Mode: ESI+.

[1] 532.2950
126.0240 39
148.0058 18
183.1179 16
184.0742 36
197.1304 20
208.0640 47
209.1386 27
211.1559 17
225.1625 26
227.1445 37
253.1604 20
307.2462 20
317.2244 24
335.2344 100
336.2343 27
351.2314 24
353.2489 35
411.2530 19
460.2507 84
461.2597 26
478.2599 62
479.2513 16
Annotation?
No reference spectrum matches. Formula candidates: C26H48NO6P2+ 0.13. Retention 4.1 min.

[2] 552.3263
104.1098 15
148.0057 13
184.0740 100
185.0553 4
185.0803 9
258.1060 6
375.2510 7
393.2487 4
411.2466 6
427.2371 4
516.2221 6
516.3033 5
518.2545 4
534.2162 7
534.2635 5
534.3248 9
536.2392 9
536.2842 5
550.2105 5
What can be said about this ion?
Tentative composition C26H51NO9P+. Retention 4.1 min.
Fragment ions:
- m/z 375.2510 C23H35O4+
- m/z 185.0803 C9H13O4+

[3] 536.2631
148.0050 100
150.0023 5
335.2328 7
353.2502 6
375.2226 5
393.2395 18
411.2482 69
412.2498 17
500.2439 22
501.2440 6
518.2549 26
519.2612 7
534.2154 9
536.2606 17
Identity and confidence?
Tentatively CC(CCC(=O)NCCS(=O)(=O)O)C1CCC2C3C(O)CC4CC(O)CCC4(C)C3CC(=O)C12C or a related isomer (C26H43NO7S, [M+Na]+). Likely class: Steroids and steroid derivatives. Retention 4.0 min.
Fragment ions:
- m/z 536.2606 C26H43NNaO7S+ (precursor)
- m/z 518.2549 C26H41NNaO6S+
- m/z 411.2482 C24H36NaO4+
- m/z 335.2328 C22H32NaO+
- m/z 150.0023 C3H4NO6+
- m/z 148.0050 C4H6NO3S+

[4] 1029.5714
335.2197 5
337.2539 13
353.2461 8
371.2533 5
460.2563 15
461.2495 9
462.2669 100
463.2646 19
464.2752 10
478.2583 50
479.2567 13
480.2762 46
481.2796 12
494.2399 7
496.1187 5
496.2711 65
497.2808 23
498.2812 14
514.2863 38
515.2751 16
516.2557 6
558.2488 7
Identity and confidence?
Tentative composition C52H87N2O14S2+. The selected precursor is its M+2 isotope peak. Retention 4.1 min.

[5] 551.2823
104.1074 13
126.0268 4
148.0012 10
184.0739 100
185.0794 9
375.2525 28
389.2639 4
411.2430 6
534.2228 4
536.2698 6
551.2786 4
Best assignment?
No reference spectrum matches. Formula: undetermined. Neutral losses: C6H8O6 to 375.2525. Low-mass fragments fit 104.1074 C5H14NO+. Retention 4.1 min.

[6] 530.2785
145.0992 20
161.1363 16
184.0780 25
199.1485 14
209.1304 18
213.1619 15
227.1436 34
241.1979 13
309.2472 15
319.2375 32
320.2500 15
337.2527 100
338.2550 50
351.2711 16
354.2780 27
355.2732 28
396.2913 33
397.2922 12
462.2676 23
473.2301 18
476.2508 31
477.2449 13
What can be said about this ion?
Likely formula C26H43NO8S ([M+H]+, ion C26H44NO8S+). Retention 4.5 min.
Ranked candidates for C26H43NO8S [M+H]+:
- CC(CCC(=O)NC(=O)CS(=O)(=O)O)C1CCC2C3C(O)CC4CC(O)CCC4(C)C3CC(O)C12C (in silico), p=0.08
- CC(C=CC(=O)NCCS(=O)(=O)O)C1CCC2C3C(O)C(O)C4CC(O)CCC4(C)C3CC(O)C12C, p=0.05
- something else, p=0.87
Fragment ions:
- m/z 396.2913 C23H42NO2S+
- m/z 354.2780 C24H36NO+
- m/z 338.2550 C16H36NO6+
- m/z 320.2500 C24H32+•
- m/z 241.1979 C15H29S+
- m/z 227.1436 C16H19O+
- m/z 213.1619 C16H21+
- m/z 199.1485 C15H19+
- m/z 161.1363 C9H21S+

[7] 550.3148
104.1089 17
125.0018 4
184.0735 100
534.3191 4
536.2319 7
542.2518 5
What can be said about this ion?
Likely formula C26H48NO9P ([M+H]+, ion C26H49NO9P+). Likely class: Glycerophospholipids. Retention 4.4 min.

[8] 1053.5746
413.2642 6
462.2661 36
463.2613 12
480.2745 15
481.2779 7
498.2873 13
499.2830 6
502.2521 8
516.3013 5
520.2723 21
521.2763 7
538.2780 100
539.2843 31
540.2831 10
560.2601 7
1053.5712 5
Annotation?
Composition C52H90N2NaO14S2+; not identified further. Much of the strong signal is not assigned to this ion. Retention 4.3 min.

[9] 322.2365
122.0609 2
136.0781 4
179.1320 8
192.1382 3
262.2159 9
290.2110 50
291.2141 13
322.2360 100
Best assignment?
Tentative composition C19H32NO3+. A better scan would help confirm this. Retention 4.5 min.
Fragment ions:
- m/z 322.2360 C19H32NO3+ (precursor)
- m/z 290.2110 C18H28NO2+
- m/z 262.2159 C17H28NO+
- m/z 192.1382 C12H18NO+
- m/z 122.0609 C7H8NO+

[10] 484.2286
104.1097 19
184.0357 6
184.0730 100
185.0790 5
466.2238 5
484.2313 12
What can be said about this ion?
Tentatively the lipid PC 12:1;O2 (C20H38NO10P, [M+H]+). Retention 3.0 min.
Fragment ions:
- m/z 484.2313 C20H39NO10P+ (precursor)
- m/z 184.0357 C4H11NO5P+

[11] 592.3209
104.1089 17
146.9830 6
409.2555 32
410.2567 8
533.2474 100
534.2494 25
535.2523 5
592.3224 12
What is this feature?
Tentatively the lipid LPC 18:1;O3 (C26H52NO10P, [M+Na]+). This ion alone may not settle the call. Retention 3.8 min.
Fragment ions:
- m/z 592.3224 C26H52NNaO10P+ (precursor)
- m/z 533.2474 C23H43NaO10P+
- m/z 146.9830 C4H4O4P+

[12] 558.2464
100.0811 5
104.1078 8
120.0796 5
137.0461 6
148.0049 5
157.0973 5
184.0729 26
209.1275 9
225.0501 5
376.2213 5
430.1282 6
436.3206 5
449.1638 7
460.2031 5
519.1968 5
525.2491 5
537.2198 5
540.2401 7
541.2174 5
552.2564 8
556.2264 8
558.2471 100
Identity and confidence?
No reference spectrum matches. Formula: undetermined. Neutral losses: NH3 to 541.2174. Low-mass fragments fit 104.1078 C5H14NO+. Commonly read as 104.1078 (choline), though other structures fit. Retention 4.1 min.

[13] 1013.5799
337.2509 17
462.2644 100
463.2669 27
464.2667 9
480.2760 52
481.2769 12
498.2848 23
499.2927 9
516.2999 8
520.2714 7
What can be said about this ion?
Tentative composition C52H89N2O13S2+. This ion alone may not settle the call. Retention 4.4 min.

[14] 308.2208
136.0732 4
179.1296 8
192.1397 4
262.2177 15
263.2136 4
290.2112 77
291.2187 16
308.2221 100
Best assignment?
Likely formula C18H29NO3 ([M+H]+, ion C18H30NO3+). A better scan would help confirm this. Retention 4.1 min.
Fragment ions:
- m/z 308.2221 C18H30NO3+ (precursor)
- m/z 291.2187 C18H29NO2+•
- m/z 290.2112 C18H28NO2+
- m/z 262.2177 C17H28NO+
- m/z 179.1296 C11H17NO+•

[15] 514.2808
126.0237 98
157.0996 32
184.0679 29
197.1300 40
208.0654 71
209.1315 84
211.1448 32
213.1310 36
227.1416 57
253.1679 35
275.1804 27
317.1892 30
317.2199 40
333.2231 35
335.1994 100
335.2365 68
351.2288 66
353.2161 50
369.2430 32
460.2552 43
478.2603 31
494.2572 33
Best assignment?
Likely formula C26H43NO7S ([M+H]+, ion C26H44NO7S+). Likely class: Steroids and steroid derivatives. Retention 3.9 min.
Ranked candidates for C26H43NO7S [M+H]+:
- 7-oxo-taurodeoxycholate, CC(CCC(=O)NCCS(=O)(=O)O)C1CCC2C3C(=O)CC4CC(O)CCC4(C)C3CC(O)C12C, p=0.18
- something else, p=0.82
Fragment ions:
- m/z 478.2603 C26H40NO5S+
- m/z 351.2288 C24H31O2+
- m/z 335.2365 C24H31O+
- m/z 335.1994 C23H27O2+
- m/z 317.1892 C23H25O+
- m/z 253.1679 C14H23NO3+•
- m/z 227.1416 C16H19O+
- m/z 213.1310 C12H21OS+
- m/z 209.1315 C16H17+

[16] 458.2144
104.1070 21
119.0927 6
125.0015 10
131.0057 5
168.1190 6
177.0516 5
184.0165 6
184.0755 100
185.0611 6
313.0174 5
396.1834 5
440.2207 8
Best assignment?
Tentatively the lipid LPC 10:1;O3 (C18H36NO10P, [M+H]+). Retention 2.7 min.
Fragment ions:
- m/z 184.0165 C7H7NO3P+
- m/z 104.1070 C5H14NO+

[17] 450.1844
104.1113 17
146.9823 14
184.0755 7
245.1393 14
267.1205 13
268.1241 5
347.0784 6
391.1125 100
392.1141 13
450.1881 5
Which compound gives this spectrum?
Likely the lipid LPC 9:1;O2 (C17H34NO9P, [M+Na]+). Retention 2.9 min.
Fragment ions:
- m/z 450.1881 C17H34NNaO9P+ (precursor)
- m/z 391.1125 C14H25NaO9P+
- m/z 245.1393 C12H21O5+
- m/z 146.9823 C2H5NaO4P+

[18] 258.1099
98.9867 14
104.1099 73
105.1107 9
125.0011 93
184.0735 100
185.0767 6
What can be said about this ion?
Composition C8H21NO6P+; not identified further. Likely class: Glycerophospholipids. A better scan would help confirm this. Retention 0.3 min.

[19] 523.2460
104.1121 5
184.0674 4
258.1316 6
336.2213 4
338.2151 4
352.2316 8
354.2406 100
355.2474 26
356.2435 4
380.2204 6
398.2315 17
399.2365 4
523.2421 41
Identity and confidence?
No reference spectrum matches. Formula candidates: C26H39N2O7S+ 0.18. Retention 2.9 min.

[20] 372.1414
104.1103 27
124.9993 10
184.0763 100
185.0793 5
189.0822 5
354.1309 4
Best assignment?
Likely formula C13H26NO9P ([M+H]+, ion C13H27NO9P+). Likely class: Glycerophospholipids. Retention 0.4 min.
Fragment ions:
- m/z 354.1309 C13H25NO8P+
- m/z 124.9993 C2H6O4P+

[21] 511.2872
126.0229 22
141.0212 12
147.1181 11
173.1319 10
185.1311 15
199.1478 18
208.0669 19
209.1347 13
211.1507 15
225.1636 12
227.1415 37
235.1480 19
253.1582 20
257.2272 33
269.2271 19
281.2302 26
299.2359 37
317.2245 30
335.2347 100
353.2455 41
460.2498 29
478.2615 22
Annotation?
Tentative composition C27H43O9+. A better scan would help confirm this. Retention 4.1 min.
Fragment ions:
- m/z 353.2455 C24H33O2+
- m/z 335.2347 C24H31O+
- m/z 317.2245 C24H29+
- m/z 299.2359 C21H31O+
- m/z 269.2271 C20H29+
- m/z 257.2272 C19H29+
- m/z 253.1582 C18H21O+
- m/z 235.1480 C18H19+
- m/z 227.1415 C16H19O+
- m/z 225.1636 C17H21+
- m/z 199.1478 C15H19+
- m/z 185.1311 C14H17+
- m/z 173.1319 C13H17+

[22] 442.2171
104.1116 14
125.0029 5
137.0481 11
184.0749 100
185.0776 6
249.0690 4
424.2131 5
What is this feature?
Likely formula C18H36NO9P ([M+H]+, ion C18H37NO9P+). A better scan would help confirm this. Retention 3.2 min.
Fragment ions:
- m/z 137.0481 C7H7NO2+•

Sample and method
Source given for the study: animalia
Acquired on: maXis
Preparation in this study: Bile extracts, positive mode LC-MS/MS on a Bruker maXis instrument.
Method: positive mode LC-MS/MS, maXis
Material: bile
Study: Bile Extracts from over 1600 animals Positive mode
Tags: Bile Acids, Animals, Bile Salts
